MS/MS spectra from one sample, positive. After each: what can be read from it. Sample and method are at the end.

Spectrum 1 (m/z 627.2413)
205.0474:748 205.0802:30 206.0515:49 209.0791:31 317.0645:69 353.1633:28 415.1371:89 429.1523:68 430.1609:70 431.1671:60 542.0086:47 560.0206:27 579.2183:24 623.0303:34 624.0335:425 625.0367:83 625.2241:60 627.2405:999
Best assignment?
Best ion formula, uncertain: C31H40NaO12+. A better scan would help confirm this. Eluted at 4.2 min.
Annotated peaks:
627.2405 precursor
431.1671 C21H28NaO8+
429.1523 C21H26NaO8+
205.0474 C9H10NaO4+

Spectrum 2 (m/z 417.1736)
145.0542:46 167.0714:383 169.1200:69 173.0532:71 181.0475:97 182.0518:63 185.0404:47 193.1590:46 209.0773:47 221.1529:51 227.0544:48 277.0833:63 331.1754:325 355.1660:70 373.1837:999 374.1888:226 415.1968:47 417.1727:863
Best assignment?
Best ion formula, uncertain: C17H30NaO10+. Eluted at 4.2 min.
Annotated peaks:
417.1727 precursor
373.1837 C16H30NaO8+ loss of CO2
331.1754 C16H27O7+ loss of CH3NaO3
227.0544 C10H11O6+
221.1529 C14H21O2+
193.1590 C13H21O+
181.0475 C7H10NaO4+
169.1200 C8H18NaO2+
167.0714 C9H11O3+

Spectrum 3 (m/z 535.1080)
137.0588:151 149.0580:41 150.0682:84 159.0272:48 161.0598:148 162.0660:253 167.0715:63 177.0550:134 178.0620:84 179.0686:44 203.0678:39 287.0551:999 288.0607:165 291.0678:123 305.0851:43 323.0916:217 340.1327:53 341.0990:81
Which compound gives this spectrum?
Ion C24H23O14+, likely [M+H]+ of C24H22O14; structure open. Eluted at 4.2 min.
Annotated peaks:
323.0916 C19H15O5+
287.0551 C15H11O6+
177.0550 C10H9O3+
161.0598 C10H9O2+
Chance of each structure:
O=C(O)CC(=O)OCC1OC(Oc2cc3c(O)cc(O)cc3[o+]c2-c2ccc(O)c(O)c2)C(O)C(O)C1O as [M]+: 5%
Luteolin 7-O-(6''-malonylglucoside), O=C(O)CC(=O)OCC1OC(Oc2cc(O)c3c(=O)cc(-c4ccc(O)c(O)c4)oc3c2)C(O)C(O)C1O as [M+H]+: 5%
not listed: 90%

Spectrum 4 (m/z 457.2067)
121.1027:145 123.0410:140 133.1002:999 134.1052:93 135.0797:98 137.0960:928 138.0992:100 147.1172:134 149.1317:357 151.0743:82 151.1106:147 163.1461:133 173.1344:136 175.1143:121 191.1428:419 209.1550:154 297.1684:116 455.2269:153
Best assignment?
The ion is C22H33O10+. A better scan would help confirm this. Eluted at 4.2 min.

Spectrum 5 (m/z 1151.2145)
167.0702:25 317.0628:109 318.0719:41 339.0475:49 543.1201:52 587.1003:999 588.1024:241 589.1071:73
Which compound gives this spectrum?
The ion is C50H48NaO30+. This ion alone may not settle the call. Some main peaks are unassigned, so the spectrum may be mixed. Eluted at 4.2 min.

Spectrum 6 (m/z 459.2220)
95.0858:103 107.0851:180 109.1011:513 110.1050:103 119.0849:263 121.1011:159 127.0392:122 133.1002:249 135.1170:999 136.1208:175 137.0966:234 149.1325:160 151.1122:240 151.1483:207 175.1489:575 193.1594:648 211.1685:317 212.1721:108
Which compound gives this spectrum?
Tentatively CC1=CC(=O)CC(C)(C)C1CCC(C)OC1OC(COC(=O)CC(=O)O)C(O)C(O)C1O or a related isomer (C22H34O10, [M+H]+). Likely class: Fatty Acyls. Eluted at 4.3 min.
Annotated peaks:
211.1685 C13H23O2+
193.1594 C13H21O+
175.1489 C13H19+
151.1483 C11H19+
151.1122 C10H15O+
149.1325 C11H17+
137.0966 C9H13O+
135.1170 C10H15+
127.0392 C6H7O3+
121.1011 C9H13+
119.0849 C9H11+
109.1011 C8H13+
107.0851 C8H11+
95.0858 C7H11+
Chance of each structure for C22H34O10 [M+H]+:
CC1=CC(=O)CC(C)(C)C1CCC(C)OC1OC(COC(=O)CC(=O)O)C(O)C(O)C1O: 66%
not listed: 34%

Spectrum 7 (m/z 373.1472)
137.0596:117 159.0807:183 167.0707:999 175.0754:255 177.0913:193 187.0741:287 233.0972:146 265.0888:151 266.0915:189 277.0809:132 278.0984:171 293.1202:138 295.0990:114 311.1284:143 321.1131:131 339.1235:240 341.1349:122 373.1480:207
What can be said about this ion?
Neutral losses: C6H6 to 295.0990. Formula: undetermined. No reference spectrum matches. Eluted at 4.3 min.

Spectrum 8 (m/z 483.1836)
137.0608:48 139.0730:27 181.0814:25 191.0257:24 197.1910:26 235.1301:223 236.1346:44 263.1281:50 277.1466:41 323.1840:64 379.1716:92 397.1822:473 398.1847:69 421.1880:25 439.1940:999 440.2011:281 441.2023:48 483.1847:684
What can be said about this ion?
Ion C21H32NaO11+, likely [M+Na]+ of C21H32O11; structure open. Eluted at 4.4 min.
Annotated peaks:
483.1847 precursor
439.1940 C20H32NaO9+ loss of CO2
397.1822 C18H30NaO8+ loss of C3H2O3
379.1716 C18H28NaO7+
263.1281 C15H19O4+
235.1301 C12H20NaO3+

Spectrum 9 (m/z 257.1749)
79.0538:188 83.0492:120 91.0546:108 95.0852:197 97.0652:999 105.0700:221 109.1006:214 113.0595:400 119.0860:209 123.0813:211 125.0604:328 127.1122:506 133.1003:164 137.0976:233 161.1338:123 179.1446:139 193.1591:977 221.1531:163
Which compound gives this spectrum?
Ion C14H25O4+, likely [M+H]+ of C14H24O4; structure open. Eluted at 4.5 min.
Annotated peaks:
221.1531 C14H21O2+ loss of 2 H2O
193.1591 C13H21O+ loss of CH2O2 + H2O
133.1003 C10H13+
127.1122 C8H15O+
125.0604 C7H9O2+
123.0813 C8H11O+
119.0860 C9H11+
113.0595 C6H9O2+
109.1006 C8H13+
105.0700 C8H9+
97.0652 C6H9O+
95.0852 C7H11+
91.0546 C7H7+
83.0492 C5H7O+
79.0538 C6H7+

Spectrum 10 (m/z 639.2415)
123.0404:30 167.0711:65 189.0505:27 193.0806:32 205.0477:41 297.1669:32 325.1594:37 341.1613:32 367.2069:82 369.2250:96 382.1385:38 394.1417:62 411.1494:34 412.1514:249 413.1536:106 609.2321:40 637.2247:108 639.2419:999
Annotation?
Best ion formula, uncertain: C32H40NaO12+. Eluted at 4.6 min.
Annotated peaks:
639.2419 precursor
609.2321 C31H38NaO11+ loss of CH2O
394.1417 C23H22O6+•
382.1385 C20H23NaO6+•
367.2069 C27H27O+
341.1613 C17H25O7+
325.1594 C24H21O+
297.1669 C14H26NaO5+
205.0477 C9H10NaO4+
167.0711 C9H11O3+

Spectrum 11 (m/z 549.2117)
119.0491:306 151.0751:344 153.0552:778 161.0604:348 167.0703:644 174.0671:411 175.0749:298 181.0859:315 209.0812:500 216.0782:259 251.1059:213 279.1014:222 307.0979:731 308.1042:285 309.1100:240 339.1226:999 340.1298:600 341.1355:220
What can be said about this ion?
Best ion formula, uncertain: C31H33O9+. Eluted at 4.6 min.
Annotated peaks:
340.1298 C20H20O5+•
339.1226 C20H19O5+
307.0979 C19H15O4+
279.1014 C18H15O3+
251.1059 C17H15O2+
216.0782 C13H12O3+•
181.0859 C10H13O3+
175.0749 C11H11O2+
174.0671 C11H10O2+•
167.0703 C9H11O3+
161.0604 C10H9O2+
153.0552 C8H9O3+
151.0751 C9H11O2+
119.0491 C8H7O+

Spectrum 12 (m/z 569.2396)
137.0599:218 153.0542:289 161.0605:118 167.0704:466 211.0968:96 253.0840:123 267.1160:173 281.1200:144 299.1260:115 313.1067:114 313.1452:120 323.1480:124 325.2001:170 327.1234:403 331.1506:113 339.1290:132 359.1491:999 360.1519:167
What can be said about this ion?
Best ion formula, uncertain: C31H37O10+. Eluted at 4.6 min.
Annotated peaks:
359.1491 C20H23O6+
339.1290 C13H23O10+
327.1234 C19H19O5+
325.2001 C18H29O5+
323.1480 C17H23O6+
313.1452 C19H21O4+
313.1067 C18H17O5+
267.1160 C21H15+
211.0968 C11H15O4+
167.0704 C9H11O3+
161.0605 C10H9O2+
153.0542 C8H9O3+

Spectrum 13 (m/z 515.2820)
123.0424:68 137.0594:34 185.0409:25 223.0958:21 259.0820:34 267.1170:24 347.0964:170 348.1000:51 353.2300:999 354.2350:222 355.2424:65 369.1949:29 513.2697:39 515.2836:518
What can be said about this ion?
Best ion formula, uncertain: C24H44NaO10+. Eluted at 4.7 min.
Annotated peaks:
515.2836 precursor
353.2300 C18H34NaO5+
347.0964 C12H20NaO10+

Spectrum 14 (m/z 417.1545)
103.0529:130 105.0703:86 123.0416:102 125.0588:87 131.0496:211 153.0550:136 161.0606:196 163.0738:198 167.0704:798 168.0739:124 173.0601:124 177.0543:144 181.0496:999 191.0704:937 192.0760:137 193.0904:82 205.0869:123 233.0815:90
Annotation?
Best ion formula, uncertain: C22H25O8+. Eluted at 4.8 min.
Annotated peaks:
233.0815 C13H13O4+
205.0869 C12H13O3+
191.0704 C11H11O3+
181.0496 C9H9O4+
177.0543 C10H9O3+
173.0601 C11H9O2+
167.0704 C9H11O3+
161.0606 C10H9O2+
153.0550 C8H9O3+
131.0496 C9H7O+
105.0703 C8H9+

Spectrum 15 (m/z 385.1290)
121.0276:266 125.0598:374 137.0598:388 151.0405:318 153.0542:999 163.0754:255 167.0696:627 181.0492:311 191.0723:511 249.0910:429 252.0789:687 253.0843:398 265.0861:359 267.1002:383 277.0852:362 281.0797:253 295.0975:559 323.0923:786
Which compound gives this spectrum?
Reads as calcium adduct ion (CaC18H26O5Na+). Eluted at 4.9 min.

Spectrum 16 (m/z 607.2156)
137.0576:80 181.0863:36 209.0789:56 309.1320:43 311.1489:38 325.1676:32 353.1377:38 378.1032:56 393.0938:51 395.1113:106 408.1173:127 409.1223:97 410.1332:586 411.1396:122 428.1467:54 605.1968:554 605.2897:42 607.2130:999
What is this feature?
Ion C31H36NaO11+, likely [M+Na]+ of C31H36O11; structure open. Eluted at 4.9 min.
Annotated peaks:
607.2130 precursor
411.1396 C21H24NaO7+
410.1332 C21H23NaO7+•
408.1173 C21H21NaO7+•
393.0938 C20H18NaO7+
311.1489 C16H23O6+
181.0863 C10H13O3+
Chance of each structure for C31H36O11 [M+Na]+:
buddlenol B, COc1cc(C(O)C(CO)Oc2c(OC)cc(C3Oc4c(OC)cc(C=CCO)cc4C3CO)cc2OC)ccc1O: 28%
COc1cc(C(O)C(OC)Oc2c(OC)cc(C3OCC4C(c5ccc(O)c(OC)c5)OCC34)cc2OC)ccc1O: 8%
Hedyotol C, COc1cc(C(O)C(CO)Oc2c(OC)cc(C3OCC4C(c5ccc(O)c(OC)c5)OCC34)cc2OC)ccc1O: 8%
Ficusesquilignan A, COc1cc(C(O)C(CO)Oc2ccc(C3OCC4C(c5cc(OC)c(O)c(OC)c5)OCC34)cc2OC)ccc1O: 7%
not listed: 49%

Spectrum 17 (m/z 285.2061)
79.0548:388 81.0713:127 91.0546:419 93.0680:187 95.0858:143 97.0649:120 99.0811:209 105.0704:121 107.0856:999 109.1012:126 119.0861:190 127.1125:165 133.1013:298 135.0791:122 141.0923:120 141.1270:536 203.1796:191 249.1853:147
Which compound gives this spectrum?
Ion C16H29O4+, likely [M+H]+ of C16H28O4; structure open. Eluted at 5.0 min.
Annotated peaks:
249.1853 C16H25O2+ loss of 2 H2O
203.1796 C15H23+ loss of CH6O4
141.1270 C9H17O+
133.1013 C10H13+
127.1125 C8H15O+
119.0861 C9H11+
109.1012 C8H13+
107.0856 C8H11+
105.0704 C8H9+
99.0811 C6H11O+
97.0649 C6H9O+
95.0858 C7H11+
91.0546 C7H7+
79.0548 C6H7+

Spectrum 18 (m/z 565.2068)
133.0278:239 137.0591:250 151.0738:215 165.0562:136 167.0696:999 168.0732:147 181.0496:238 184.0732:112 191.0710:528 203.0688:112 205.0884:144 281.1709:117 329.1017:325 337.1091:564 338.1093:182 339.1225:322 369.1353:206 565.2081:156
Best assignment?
Best ion formula, uncertain: C31H33O10+. Eluted at 5.1 min.
Annotated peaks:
565.2081 precursor
369.1353 C21H21O6+
339.1225 C20H19O5+
329.1017 C18H17O6+
191.0710 C11H11O3+
184.0732 C9H12O4+•
181.0496 C9H9O4+
167.0696 C9H11O3+
133.0278 C8H5O2+

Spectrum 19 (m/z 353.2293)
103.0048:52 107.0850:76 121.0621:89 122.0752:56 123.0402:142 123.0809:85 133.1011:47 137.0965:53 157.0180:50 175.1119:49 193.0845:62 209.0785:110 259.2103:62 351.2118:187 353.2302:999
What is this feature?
Fragments with one fitting formula: 137.0965 C9H13O+, 133.1011 C10H13+, 123.0809 C8H11O+, 107.0850 C8H11+. Formula: undetermined. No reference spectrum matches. Eluted at 5.2 min.

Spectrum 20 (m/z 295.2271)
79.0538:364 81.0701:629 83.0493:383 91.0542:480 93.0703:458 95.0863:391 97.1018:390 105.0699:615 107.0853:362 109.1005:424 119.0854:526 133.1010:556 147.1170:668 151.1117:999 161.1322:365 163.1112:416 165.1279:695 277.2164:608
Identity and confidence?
Tentatively the lipid FA 18:3;O (C18H30O3, [M+H]+). Eluted at 5.2 min.
Annotated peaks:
277.2164 C18H29O2+ loss of H2O
165.1279 C11H17O+
163.1112 C11H15O+
161.1322 C12H17+
151.1117 C10H15O+
147.1170 C11H15+
133.1010 C10H13+
119.0854 C9H11+
109.1005 C8H13+
107.0853 C8H11+
105.0699 C8H9+
97.1018 C7H13+
95.0863 C7H11+
93.0703 C7H9+
91.0542 C7H7+
83.0493 C5H7O+
81.0701 C6H9+
79.0538 C6H7+

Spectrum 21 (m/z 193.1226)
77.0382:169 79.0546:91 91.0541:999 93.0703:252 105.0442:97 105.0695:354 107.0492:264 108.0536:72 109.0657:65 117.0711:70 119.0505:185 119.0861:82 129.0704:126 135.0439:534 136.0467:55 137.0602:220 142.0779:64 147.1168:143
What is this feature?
[M+H]+ of C12H16O2; best candidate, uncertain: Senkyunolide A, CCCCC1OC(=O)C2=C1CCC=C2. Eluted at 5.9 min.
Annotated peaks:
147.1168 C11H15+ loss of CH2O2
135.0439 C8H7O2+ loss of C4H10
129.0704 C10H9+ loss of C2H8O2
119.0861 C9H11+ loss of C3H6O2
109.0657 C7H9O+ loss of C5H8O
107.0492 C7H7O+ loss of C5H10O
105.0695 C8H9+ loss of C4H8O2
93.0703 C7H9+
91.0541 C7H7+
79.0546 C6H7+
77.0382 C6H5+
Chance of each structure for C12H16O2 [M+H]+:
Senkyunolide A, CCCCC1OC(=O)C2=C1CCC=C2: 55%
3-butan-2-yl-4,5-dihydro-3H-2-benzofuran-1-one, CCC(C)C1OC(=O)C2=C1CCC=C2: 5%
not listed: 40%

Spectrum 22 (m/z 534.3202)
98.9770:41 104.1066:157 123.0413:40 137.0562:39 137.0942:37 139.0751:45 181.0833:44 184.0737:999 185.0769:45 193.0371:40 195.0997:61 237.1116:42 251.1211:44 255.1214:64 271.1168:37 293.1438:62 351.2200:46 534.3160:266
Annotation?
Best ion formula, uncertain: C26H49NO8P+. Likely class: Glycerophospholipids. Eluted at 6.0 min.
Annotated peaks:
534.3160 precursor
184.0737 C5H15NO4P+
139.0751 C8H11O2+
104.1066 C5H14NO+

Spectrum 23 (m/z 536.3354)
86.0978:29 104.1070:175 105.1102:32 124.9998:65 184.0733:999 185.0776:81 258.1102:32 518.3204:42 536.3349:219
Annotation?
Tentatively the lipid LPC 18:2;O (C26H50NO8P, [M+H]+). Eluted at 6.1 min.
Annotated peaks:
536.3349 precursor
184.0733 C5H15NO4P+
124.9998 C2H6O4P+
104.1070 C5H14NO+

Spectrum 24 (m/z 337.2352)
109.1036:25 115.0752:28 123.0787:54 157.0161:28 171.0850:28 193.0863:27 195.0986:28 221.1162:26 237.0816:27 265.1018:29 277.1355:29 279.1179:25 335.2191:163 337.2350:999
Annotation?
Best ion formula, uncertain: C18H34NaO4+. Eluted at 6.3 min.

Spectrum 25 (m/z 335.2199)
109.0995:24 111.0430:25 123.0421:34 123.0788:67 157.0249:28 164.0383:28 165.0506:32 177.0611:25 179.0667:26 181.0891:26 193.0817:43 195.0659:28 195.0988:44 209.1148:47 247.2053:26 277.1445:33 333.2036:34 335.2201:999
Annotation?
Best ion formula, uncertain: C18H32NaO4+. Eluted at 6.3 min.

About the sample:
Species named by the depositors: Homo sapiens
Acquired on: maXis
Run details: extract: ethanol; method: C18 RP-UHPLC, positive polarity, Bruker maXis Impact; material: pear.A
Study: CIAO C18-LC-MS/MS Positive Polarity
Accession: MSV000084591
